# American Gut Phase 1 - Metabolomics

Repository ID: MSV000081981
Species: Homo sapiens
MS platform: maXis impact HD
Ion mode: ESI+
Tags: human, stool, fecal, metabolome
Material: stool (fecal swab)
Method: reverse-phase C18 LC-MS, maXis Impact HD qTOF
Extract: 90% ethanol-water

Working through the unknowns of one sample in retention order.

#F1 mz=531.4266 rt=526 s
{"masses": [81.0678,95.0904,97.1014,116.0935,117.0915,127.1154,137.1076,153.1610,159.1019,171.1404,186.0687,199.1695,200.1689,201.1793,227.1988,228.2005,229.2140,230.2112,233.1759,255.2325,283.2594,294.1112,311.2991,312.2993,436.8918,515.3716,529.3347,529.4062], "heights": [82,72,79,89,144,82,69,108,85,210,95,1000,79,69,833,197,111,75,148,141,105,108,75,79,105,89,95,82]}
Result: Tentative composition C30H59O7+. Estimated probability 0.81.
Fragment ions: 97.1014 = C7H13+; 117.0915 = C6H13O2+; 159.1019 = C8H15O3+; 199.1695 = C12H23O2+; 227.1988 = C14H27O2+; 255.2325 = C16H31O2+

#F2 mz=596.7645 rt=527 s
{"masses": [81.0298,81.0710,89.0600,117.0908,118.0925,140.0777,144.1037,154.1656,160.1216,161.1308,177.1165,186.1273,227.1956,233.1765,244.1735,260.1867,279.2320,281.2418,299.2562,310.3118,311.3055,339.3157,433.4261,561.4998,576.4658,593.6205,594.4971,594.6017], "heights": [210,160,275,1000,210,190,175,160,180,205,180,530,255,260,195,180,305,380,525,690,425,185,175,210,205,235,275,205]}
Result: Fragments with one fitting formula: 89.0600 C4H9O2+. Commonly read as 89.0600 (polyethylene glycol unit), though other structures fit.

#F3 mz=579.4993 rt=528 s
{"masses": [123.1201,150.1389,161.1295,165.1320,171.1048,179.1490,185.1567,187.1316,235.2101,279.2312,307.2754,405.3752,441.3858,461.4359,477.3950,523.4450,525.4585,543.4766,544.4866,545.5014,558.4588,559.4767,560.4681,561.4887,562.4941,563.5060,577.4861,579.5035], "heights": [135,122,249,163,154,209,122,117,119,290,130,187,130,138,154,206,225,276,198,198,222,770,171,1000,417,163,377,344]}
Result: Tentative composition C36H67O5+.

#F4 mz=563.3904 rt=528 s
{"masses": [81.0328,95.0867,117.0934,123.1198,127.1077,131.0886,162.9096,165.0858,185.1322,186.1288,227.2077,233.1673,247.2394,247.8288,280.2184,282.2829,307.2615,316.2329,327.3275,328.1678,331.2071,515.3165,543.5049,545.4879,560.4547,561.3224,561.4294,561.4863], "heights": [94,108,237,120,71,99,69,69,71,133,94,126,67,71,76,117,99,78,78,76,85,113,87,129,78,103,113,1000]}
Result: Tentative composition C33H55O7+. A better scan would help confirm this. Much of the strong signal is not assigned to this ion.

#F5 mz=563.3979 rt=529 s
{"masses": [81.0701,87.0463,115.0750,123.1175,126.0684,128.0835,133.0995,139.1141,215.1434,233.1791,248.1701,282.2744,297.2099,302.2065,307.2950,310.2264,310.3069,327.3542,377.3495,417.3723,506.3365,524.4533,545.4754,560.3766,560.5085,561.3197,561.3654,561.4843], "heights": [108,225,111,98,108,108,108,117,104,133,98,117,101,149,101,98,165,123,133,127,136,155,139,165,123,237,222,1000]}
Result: Tentative composition C33H55O7+. A better scan would help confirm this. Much of the strong signal is not assigned to this ion.

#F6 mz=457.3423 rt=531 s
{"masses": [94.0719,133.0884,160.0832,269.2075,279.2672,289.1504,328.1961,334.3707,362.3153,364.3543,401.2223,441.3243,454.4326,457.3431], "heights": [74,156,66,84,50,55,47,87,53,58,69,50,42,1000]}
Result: Tentative composition C28H45N2O3+. A better scan would help confirm this.

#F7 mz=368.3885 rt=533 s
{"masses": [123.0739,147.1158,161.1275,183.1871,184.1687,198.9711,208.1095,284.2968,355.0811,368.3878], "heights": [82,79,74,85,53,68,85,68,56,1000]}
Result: Tentative composition C24H50NO+. A better scan would help confirm this.

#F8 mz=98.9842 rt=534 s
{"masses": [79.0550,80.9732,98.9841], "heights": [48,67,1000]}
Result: Tentative composition H4O4P+. May be an in-source fragment. Estimated probability 0.90.
Fragment ions: 80.9732 = H2O3P+ loss of H2O; 98.9841 = H4O4P+ precursor

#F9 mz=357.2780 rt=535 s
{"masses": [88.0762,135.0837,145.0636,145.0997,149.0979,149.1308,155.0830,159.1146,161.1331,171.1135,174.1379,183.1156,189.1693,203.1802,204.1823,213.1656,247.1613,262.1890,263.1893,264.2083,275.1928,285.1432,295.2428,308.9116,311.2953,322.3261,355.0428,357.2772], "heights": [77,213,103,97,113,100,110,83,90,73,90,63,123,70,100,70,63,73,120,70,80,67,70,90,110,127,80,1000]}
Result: Composition C24H37O2+; not identified further. A better scan would help confirm this.

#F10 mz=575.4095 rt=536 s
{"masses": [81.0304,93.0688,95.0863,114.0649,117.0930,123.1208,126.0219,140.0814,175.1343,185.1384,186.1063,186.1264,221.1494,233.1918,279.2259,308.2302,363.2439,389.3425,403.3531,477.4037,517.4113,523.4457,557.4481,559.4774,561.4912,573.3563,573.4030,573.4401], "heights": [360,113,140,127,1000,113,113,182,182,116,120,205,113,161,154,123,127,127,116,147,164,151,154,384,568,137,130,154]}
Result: Fragments with one fitting formula: 95.0863 C7H11+, 93.0688 C7H9+.

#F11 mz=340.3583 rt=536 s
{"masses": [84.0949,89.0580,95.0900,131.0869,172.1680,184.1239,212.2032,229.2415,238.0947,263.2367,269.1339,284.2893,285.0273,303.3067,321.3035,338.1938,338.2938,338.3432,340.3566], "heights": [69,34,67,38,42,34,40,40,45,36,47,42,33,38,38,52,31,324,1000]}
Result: Tentative composition C22H46NO+. A better scan would help confirm this.

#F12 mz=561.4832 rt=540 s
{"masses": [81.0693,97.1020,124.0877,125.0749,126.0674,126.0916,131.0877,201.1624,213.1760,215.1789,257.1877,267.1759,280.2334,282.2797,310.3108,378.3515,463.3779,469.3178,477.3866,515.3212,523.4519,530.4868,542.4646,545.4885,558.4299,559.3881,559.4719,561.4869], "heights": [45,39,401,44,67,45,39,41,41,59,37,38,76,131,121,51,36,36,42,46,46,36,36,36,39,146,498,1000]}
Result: Fragments with one fitting formula: 126.0916 C7H12NO+, 81.0693 C6H9+.

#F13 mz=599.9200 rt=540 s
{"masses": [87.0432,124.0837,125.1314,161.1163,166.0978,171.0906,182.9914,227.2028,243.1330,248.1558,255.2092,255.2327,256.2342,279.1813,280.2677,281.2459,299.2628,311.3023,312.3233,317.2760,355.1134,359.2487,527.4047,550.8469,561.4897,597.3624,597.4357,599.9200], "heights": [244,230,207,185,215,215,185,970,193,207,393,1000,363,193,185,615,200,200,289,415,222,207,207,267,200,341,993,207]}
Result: Fragments with one fitting formula: 171.0906 C11H11N2+, 125.1314 C9H17+, 87.0432 C4H7O2+.

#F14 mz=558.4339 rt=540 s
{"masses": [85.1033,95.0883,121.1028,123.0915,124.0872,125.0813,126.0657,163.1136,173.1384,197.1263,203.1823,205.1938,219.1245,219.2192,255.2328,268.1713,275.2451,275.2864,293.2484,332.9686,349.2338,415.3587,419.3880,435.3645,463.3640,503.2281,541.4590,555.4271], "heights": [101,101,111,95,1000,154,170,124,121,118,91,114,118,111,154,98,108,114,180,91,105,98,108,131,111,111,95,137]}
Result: Fragments with one fitting formula: 173.1384 C7H17N4O+, 126.0657 C5H8N3O+, 125.0813 C5H9N4+, 123.0915 C7H11N2+.

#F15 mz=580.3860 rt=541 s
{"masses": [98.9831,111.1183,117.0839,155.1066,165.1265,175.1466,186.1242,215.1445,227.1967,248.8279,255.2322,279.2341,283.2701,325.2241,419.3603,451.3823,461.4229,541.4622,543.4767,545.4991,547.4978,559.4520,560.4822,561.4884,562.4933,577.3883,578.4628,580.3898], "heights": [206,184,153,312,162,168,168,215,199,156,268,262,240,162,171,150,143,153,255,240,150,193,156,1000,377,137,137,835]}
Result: Fragments with one fitting formula: 155.1066 C9H15O2+.

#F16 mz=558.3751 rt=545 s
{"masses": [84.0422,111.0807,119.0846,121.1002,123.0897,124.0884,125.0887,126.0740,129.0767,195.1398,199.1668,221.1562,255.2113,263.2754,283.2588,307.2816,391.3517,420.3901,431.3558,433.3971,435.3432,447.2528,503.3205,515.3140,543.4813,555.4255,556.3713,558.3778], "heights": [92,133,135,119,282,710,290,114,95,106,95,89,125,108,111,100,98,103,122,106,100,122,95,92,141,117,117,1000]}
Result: Fragments with one fitting formula: 121.1002 C9H13+, 119.0846 C9H11+, 111.0807 C7H11O+.

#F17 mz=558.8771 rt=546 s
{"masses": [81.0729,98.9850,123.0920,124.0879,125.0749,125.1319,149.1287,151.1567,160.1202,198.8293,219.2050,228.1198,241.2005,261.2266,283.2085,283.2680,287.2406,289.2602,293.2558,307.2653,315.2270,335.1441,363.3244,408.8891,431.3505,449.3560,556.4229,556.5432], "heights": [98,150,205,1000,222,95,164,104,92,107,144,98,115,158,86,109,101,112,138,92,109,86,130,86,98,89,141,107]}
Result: Fragments with one fitting formula: 125.1319 C9H17+, 123.0920 C7H11N2+.

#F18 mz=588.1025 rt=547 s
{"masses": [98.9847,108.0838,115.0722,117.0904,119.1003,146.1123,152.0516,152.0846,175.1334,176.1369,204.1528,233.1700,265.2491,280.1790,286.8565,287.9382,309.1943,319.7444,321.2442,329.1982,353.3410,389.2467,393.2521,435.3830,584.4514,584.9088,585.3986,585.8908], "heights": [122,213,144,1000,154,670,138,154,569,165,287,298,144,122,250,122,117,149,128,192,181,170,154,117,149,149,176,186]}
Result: Unassigned.

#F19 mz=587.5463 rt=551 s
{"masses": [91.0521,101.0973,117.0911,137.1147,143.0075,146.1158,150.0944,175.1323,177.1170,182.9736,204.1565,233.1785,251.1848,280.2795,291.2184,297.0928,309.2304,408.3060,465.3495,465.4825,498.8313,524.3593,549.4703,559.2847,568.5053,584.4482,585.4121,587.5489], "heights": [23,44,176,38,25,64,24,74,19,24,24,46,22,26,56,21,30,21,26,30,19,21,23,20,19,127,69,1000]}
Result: Tentative composition C36H72N2NaO2+. Another ion of the same compound would help confirm this.
